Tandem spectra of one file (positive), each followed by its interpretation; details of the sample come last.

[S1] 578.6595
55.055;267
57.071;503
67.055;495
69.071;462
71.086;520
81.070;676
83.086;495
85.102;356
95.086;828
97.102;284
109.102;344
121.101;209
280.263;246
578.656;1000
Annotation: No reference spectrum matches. Ranked ion formulas (unconfirmed): C40H84N+ 0.50. Under C40H84N+: peaks explained: 97.102 C7H13+, 85.102 C6H13+, 83.086 C6H11+, 71.086 C5H11+, 69.071 C5H9+, 57.071 C4H9+, 55.055 C4H7+. Retention 15.9 min.

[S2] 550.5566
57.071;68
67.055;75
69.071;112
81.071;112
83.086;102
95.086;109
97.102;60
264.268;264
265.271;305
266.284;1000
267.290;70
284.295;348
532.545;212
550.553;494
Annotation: The ion is C36H72NO2+. Retention 15.5 min.

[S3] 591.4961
57.071;562 (C4H9+)
60.045;606
67.055;506 (C5H7+)
71.086;557 (C5H11+)
81.070;625 (C6H9+)
95.086;635 (C7H11+)
261.221;501 (C18H29O+)
313.274;1000 (C19H37O3+)
334.251;566
335.255;490
352.261;656
572.479;761
573.486;1000 (C35H66NaO4+ (H2O lost))
591.494;996 (precursor)
Annotation: Best ion formula, uncertain: C35H68NaO5+. Retention 15.1 min.

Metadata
Sample origin: Homo sapiens
Acquired on: Q-Exactive MS
Study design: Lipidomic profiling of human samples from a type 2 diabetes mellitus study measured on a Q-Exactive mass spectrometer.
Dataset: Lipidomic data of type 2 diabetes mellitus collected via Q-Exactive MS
Keywords: metabolomics
MassIVE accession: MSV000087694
